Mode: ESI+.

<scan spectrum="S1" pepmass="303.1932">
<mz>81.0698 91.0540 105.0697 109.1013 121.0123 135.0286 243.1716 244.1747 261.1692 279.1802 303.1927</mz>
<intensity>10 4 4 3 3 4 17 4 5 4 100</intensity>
<annotation>"C6H9+" "C7H7+" "C8H9+" "C8H13+" "" "" "C15H24NaO+ (C2H4O2 lost)" "" "" "" "C17H28NaO3+ (precursor)"</annotation>
</scan>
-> Tentative composition C17H28NaO3+. Eluted at 721 s.

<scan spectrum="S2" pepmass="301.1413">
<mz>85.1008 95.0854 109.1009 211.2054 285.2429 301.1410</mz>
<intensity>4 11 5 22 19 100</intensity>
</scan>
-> Tentative composition C16H22NaO4+. Eluted at 781 s.

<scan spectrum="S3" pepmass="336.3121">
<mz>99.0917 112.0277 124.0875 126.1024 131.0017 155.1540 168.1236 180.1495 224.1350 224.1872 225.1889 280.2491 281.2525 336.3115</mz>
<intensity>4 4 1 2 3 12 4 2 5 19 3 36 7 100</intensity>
<annotation>"C5H11N2+" "" "" "C6H12N3+" "" "C9H19N2+" "C7H14N5+" "C10H18N3+" "" "C11H22N5+" "" "C15H30N5+ (C4H8 lost)" "" "C19H38N5+ (precursor)"</annotation>
</scan>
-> [M+H]+ of C19H37N5; best candidate, uncertain: 2-N,2-N,4-N,4-N-tetrabutyl-1,3,5-triazine-2,4-diamine, CCCCN(CCCC)c1ncnc(N(CCCC)CCCC)n1. Eluted at 804 s.
Chance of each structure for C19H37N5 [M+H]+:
2-N,2-N,4-N,4-N-tetrabutyl-1,3,5-triazine-2,4-diamine, CCCCN(CCCC)c1ncnc(N(CCCC)CCCC)n1, p=59%
CC(C)CN(CC(C)C)c1ncnc(N(CC(C)C)CC(C)C)n1 (in silico), p=3%
not listed, p=38%

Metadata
Acquired on: impact II
Method: positive mode, impact II
Run type: blank
Title: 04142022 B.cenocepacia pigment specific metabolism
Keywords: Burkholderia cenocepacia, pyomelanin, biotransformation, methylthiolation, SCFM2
